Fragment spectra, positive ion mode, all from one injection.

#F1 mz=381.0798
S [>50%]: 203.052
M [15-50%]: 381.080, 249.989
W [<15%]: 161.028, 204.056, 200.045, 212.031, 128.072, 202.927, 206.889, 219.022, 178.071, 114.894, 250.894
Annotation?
Ion formula C15H18NaO10+; adduct and structure open. This scan alone may not settle the call. Elutes at 0.3 min.
Peak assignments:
  381.080 C15H18NaO10+ precursor
  203.052 C6H12NaO6+ loss of C9H6O4

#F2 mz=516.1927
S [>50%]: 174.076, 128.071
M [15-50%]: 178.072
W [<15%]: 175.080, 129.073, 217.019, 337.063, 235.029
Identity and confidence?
Fragments with one fitting formula: 174.076 C7H12NO4+, 128.071 C6H10NO2+. Formula: undetermined. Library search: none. Elutes at 0.4 min.

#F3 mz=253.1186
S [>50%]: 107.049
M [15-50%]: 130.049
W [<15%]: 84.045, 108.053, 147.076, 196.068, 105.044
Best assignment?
Tentatively NC(CCC(=O)NCc1ccccc1O)C(=O)O or a related isomer (C12H16N2O4, [M+H]+). Likely class: Carboxylic acids and derivatives. Elutes at 0.4 min.
Ranked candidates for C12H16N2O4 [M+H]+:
  30% NC(CCC(=O)NCc1ccc(O)cc1)C(=O)O
  7% NC(CCC(=O)NCc1ccccc1O)C(=O)O
  63% not listed
Peak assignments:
  130.049 C5H8NO3+ loss of C7H9NO
  107.049 C7H7O+ loss of C5H10N2O3
  84.045 C4H6NO+ loss of C8H11NO3

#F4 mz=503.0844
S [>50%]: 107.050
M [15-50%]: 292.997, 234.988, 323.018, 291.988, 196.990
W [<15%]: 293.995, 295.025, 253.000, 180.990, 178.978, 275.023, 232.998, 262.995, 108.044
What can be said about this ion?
Fragments with one fitting formula: 107.050 C7H7O+. Formula: undetermined. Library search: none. Elutes at 2.0 min.

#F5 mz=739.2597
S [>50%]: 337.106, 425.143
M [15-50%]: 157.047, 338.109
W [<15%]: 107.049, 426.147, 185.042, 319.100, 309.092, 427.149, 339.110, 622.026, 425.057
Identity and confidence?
Best ion formula, uncertain: C29H44N6NaO13S+. This ion alone may not settle the call. Elutes at 2.1 min.
Peak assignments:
  107.049 C7H7O+

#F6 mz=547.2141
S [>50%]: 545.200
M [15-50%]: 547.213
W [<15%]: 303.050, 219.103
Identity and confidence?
Best ion formula, uncertain: C26H36NaO11+. This scan alone may not settle the call. Elutes at 3.9 min.

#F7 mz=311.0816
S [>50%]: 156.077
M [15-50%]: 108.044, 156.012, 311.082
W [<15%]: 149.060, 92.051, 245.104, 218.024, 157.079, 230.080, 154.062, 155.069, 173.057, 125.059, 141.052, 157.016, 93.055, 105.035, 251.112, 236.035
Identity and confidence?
[M+H]+ of C12H14N4O4S, probably Sulfadimethoxine, COc1cc(NS(=O)(=O)c2ccc(N)cc2)nc(OC)n1. Elutes at 4.4 min.
Ranked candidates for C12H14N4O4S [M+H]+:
  78% Sulfadimethoxine, COc1cc(NS(=O)(=O)c2ccc(N)cc2)nc(OC)n1
  9% sulphamoprine, COc1cc(OC)nc(NS(=O)(=O)c2ccc(N)cc2)n1
  5% Sulfadoxine, COc1ncnc(NS(=O)(=O)c2ccc(N)cc2)c1OC
  8% not listed
Peak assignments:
  311.082 C12H15N4O4S+ precursor
  245.104 C12H13N4O2+ loss of H2O2S
  218.024 C6H8N3O4S+ loss of C6H7N
  156.077 C6H10N3O2+ loss of C6H5NO2S
  156.012 C6H6NO2S+ loss of C6H9N3O2
  154.062 C6H8N3O2+ loss of C6H7NO2S
  149.060 C9H9O2+ loss of C3H6N4O2S
  108.044 C6H6NO+

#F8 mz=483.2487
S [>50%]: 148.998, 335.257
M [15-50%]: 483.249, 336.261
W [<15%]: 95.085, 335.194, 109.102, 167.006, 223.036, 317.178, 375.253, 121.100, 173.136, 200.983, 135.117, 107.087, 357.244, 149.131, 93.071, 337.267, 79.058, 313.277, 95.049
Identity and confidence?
Ion C23H41NaO7P+, likely [M+Na]+ of C23H41O7P; structure open. This scan alone may not settle the call. Elutes at 7.1 min.
Ranked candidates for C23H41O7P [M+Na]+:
  36% CCC=CCC=CCC=CCCCCCCCC(=O)OCC(O)COP(=O)(O)OCC
  64% not listed
Peak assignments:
  483.249 C23H41NaO7P+ precursor
  375.253 C23H35O4+ loss of H6NaO3P
  335.257 C19H36NaO3+ loss of C4H5O4P
  148.998 C2H7NaO4P+
  121.100 C9H13+
  109.102 C8H13+
  95.085 C7H11+

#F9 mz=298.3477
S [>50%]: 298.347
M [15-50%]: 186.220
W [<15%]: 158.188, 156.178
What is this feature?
Ion formula C20H44N+; adduct and structure open. This scan alone may not settle the call. Elutes at 7.4 min.

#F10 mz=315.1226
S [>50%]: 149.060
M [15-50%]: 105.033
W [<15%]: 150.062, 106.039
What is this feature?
Tentatively Diethylene glycol dibenzoate, O=C(OCCOCCOC(=O)c1ccccc1)c1ccccc1 (C18H18O5, [M+H]+). Elutes at 7.4 min.
Ranked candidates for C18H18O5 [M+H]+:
  69% Diethylene glycol dibenzoate, O=C(OCCOCCOC(=O)c1ccccc1)c1ccccc1
  31% not listed
Peak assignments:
  149.060 C9H9O2+ loss of C9H10O3
  105.033 C7H5O+

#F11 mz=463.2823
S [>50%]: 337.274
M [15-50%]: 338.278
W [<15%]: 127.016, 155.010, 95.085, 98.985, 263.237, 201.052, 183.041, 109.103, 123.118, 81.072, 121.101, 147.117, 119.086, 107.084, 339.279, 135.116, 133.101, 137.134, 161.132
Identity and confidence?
Tentatively CCCCCC=CCC=CCCCCCCCC(=O)OCC(O)COP(=O)(O)OCC or a related isomer (C23H43O7P, [M+H]+). Likely class: Glycerophospholipids. Elutes at 7.5 min.
Ranked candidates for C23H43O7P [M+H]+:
  41% CCCCCC=CCC=CCCCCCCCC(=O)OCC(O)COP(=O)(O)OCC
  5% CCCCCC=CCC=CCCCCCCCC(=O)OC(CO)COP(=O)(O)OCC (in silico)
  54% not listed
Peak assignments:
  337.274 C21H37O3+ loss of C2H7O4P
  263.237 C18H31O+
  201.052 C5H14O6P+
  183.041 C5H12O5P+
  155.010 C3H8O5P+
  127.016 C2H8O4P+
  98.985 H4O4P+
  95.085 C7H11+

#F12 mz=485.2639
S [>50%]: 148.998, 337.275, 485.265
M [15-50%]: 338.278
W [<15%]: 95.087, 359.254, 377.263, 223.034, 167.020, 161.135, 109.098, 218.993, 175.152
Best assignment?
Tentatively CCCCCC=CCC=CCCCCCCCC(=O)OCC(O)COP(=O)(O)OCC or a related isomer (C23H43O7P, [M+Na]+). Likely class: Glycerophospholipids. Elutes at 7.5 min.
Ranked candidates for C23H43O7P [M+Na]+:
  35% CCCCCC=CCC=CCCCCCCCC(=O)OCC(O)COP(=O)(O)OCC
  7% CCCCCC=CCC=CCCCCCCCC(=O)OCC(O)COP(=O)(OC)OC (in silico)
  58% not listed
Peak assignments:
  485.265 C23H43NaO7P+ precursor
  337.275 C21H37O3+ loss of C2H6NaO4P
  223.034 C5H13NaO6P+
  148.998 C2H7NaO4P+

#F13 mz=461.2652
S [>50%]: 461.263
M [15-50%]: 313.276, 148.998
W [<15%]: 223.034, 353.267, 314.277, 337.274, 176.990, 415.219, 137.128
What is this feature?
Ion formula C21H43NaO7P+; adduct and structure open. Elutes at 7.9 min.

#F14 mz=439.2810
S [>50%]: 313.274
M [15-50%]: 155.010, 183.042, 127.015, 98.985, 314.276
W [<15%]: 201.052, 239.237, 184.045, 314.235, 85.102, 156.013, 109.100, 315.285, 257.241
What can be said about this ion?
Tentatively CCCCCCCCCCCCCCCC(=O)OCC(O)COP(=O)(O)OCC or a related isomer (C21H43O7P, [M+H]+). Elutes at 7.9 min.
Ranked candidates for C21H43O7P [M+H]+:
  69% CCCCCCCCCCCCCCCC(=O)OCC(O)COP(=O)(O)OCC
  7% CCCCCCCCCCCCCCCC(=O)OCC(O)COP(=O)(OC)OC
  24% not listed
Peak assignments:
  313.274 C19H37O3+ loss of C2H7O4P
  201.052 C5H14O6P+
  183.042 C5H12O5P+
  155.010 C3H8O5P+
  127.015 C2H8O4P+
  98.985 H4O4P+

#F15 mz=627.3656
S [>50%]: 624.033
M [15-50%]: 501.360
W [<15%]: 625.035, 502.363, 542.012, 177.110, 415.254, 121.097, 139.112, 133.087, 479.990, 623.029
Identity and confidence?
Fragments with one fitting formula: 139.112 C9H15O+, 133.087 C6H13O3+, 121.097 C4H13N2O2+. Formula: undetermined. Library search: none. Elutes at 8.5 min.

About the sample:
Source given for the study: food metagenome
Instrument: maXis
This injection: food category: food_source_plant; method: C18 reverse phase UHPLC, ESI positive, Bruker maXis impact HD; material: Squash_summer_yellow_raw; extract: ethanol-water (19:1); setting: solid material, frozen
Data set: GFOP - Food - Beverage - Data set 1
Keywords: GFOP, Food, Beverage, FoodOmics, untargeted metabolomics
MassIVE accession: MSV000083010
